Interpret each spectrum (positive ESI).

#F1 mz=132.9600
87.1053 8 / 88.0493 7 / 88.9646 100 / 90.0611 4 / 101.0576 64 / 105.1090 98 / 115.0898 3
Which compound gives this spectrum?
Reads as inorganic or metal-containing ion. A better scan would help confirm this. Eluted at 639 s.

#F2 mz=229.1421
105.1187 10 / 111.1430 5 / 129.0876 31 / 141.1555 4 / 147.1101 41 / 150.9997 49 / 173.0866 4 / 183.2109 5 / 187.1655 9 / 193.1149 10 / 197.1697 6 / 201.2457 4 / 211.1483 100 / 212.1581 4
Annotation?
Ion formula probably C12H21O4+. A better scan would help confirm this. Some main peaks are unassigned, so the spectrum may be mixed. Eluted at 632 s.

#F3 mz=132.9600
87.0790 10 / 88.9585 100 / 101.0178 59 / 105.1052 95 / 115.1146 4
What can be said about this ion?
Reads as inorganic or metal-containing ion. A better scan would help confirm this. Eluted at 634 s.

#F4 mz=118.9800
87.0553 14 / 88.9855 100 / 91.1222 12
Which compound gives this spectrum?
Reads as inorganic or metal-containing ion. A better scan would help confirm this. Eluted at 630 s.

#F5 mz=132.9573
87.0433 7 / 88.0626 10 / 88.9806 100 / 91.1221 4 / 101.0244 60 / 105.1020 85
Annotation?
Reads as inorganic or metal-containing ion. A better scan would help confirm this. Eluted at 637 s.

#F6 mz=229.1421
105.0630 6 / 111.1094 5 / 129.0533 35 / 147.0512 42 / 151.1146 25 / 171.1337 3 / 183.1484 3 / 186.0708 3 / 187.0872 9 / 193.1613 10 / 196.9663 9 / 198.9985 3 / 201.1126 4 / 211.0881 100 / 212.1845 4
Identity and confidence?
Ion formula probably C12H21O4+. A better scan would help confirm this. Some main peaks are unassigned, so the spectrum may be mixed. Eluted at 636 s.

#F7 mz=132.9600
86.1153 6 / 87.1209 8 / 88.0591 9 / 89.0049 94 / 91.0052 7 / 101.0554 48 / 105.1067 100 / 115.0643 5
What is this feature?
Reads as inorganic or metal-containing ion. A better scan would help confirm this. Eluted at 630 s.

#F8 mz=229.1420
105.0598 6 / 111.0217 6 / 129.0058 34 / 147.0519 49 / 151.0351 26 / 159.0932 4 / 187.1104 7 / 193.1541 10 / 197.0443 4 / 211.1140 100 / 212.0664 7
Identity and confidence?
Ion formula probably C12H21O4+. A better scan would help confirm this. Some main peaks are unassigned, so the spectrum may be mixed. Eluted at 630 s.

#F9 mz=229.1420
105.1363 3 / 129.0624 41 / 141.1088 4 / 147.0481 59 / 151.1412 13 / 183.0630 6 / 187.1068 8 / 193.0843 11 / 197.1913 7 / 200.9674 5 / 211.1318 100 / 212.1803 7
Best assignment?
Ion formula probably C12H21O4+. A better scan would help confirm this. Some main peaks are unassigned, so the spectrum may be mixed. Eluted at 629 s.

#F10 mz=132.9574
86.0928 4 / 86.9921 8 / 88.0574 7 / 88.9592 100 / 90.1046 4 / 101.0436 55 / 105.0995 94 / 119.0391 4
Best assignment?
Reads as inorganic or metal-containing ion. A better scan would help confirm this. Eluted at 638 s.

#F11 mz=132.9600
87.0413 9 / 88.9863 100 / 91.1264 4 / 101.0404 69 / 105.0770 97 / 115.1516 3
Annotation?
Reads as inorganic or metal-containing ion. A better scan would help confirm this. Eluted at 640 s.

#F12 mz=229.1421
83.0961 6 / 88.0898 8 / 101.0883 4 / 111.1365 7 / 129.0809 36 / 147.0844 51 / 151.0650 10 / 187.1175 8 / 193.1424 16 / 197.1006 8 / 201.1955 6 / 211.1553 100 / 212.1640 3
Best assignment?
Ion formula probably C12H21O4+. A better scan would help confirm this. Some main peaks are unassigned, so the spectrum may be mixed. Eluted at 640 s.

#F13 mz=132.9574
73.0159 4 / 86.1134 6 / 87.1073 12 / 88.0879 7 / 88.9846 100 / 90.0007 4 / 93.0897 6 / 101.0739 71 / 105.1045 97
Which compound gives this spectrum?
Reads as inorganic or metal-containing ion. A better scan would help confirm this. Eluted at 635 s.

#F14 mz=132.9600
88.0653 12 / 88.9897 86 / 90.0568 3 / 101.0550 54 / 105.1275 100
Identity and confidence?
Reads as inorganic or metal-containing ion. A better scan would help confirm this. Eluted at 629 s.

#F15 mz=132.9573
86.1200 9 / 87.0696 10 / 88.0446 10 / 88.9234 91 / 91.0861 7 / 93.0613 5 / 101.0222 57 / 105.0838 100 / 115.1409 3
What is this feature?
Reads as inorganic or metal-containing ion. A better scan would help confirm this. Eluted at 633 s.

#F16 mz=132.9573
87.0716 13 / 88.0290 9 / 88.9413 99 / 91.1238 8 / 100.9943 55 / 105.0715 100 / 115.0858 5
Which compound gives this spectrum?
Reads as inorganic or metal-containing ion. A better scan would help confirm this. Eluted at 632 s.

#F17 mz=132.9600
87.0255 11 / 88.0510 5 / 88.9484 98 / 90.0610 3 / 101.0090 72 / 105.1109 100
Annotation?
Reads as inorganic or metal-containing ion. A better scan would help confirm this. Eluted at 638 s.

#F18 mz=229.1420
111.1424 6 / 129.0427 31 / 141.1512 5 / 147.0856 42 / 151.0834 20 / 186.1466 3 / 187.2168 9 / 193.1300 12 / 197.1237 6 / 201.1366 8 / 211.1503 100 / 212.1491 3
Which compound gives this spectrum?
Ion formula probably C12H21O4+. A better scan would help confirm this. Some main peaks are unassigned, so the spectrum may be mixed. Eluted at 637 s.

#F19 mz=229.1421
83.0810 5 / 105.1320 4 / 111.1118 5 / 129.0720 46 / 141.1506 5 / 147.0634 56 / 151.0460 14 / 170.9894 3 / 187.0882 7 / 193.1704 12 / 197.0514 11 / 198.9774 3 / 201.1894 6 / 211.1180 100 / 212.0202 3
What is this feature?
Ion formula probably C12H21O4+. A better scan would help confirm this. Some main peaks are unassigned, so the spectrum may be mixed. Eluted at 638 s.

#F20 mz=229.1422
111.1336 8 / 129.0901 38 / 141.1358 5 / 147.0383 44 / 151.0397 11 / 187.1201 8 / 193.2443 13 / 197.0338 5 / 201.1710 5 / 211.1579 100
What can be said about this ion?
Ion formula probably C12H21O4+. A better scan would help confirm this. Some main peaks are unassigned, so the spectrum may be mixed. Eluted at 639 s.

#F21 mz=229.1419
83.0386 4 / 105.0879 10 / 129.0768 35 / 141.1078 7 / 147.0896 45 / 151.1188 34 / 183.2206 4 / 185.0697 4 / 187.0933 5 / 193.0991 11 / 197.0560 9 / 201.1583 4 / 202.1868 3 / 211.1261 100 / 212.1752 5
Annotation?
Ion formula probably C12H21O4+. A better scan would help confirm this. Some main peaks are unassigned, so the spectrum may be mixed. Eluted at 631 s.

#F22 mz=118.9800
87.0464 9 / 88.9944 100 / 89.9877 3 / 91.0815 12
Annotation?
Reads as inorganic or metal-containing ion. A better scan would help confirm this. Eluted at 629 s.

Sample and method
Organism or sample type: Homo sapiens
MS platform: LTQ Orbitrap Velos (Thermo Scientific)
Study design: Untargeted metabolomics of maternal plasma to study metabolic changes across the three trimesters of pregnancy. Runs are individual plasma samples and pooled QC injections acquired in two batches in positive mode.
Sample metadata: material: maternal plasma
Study: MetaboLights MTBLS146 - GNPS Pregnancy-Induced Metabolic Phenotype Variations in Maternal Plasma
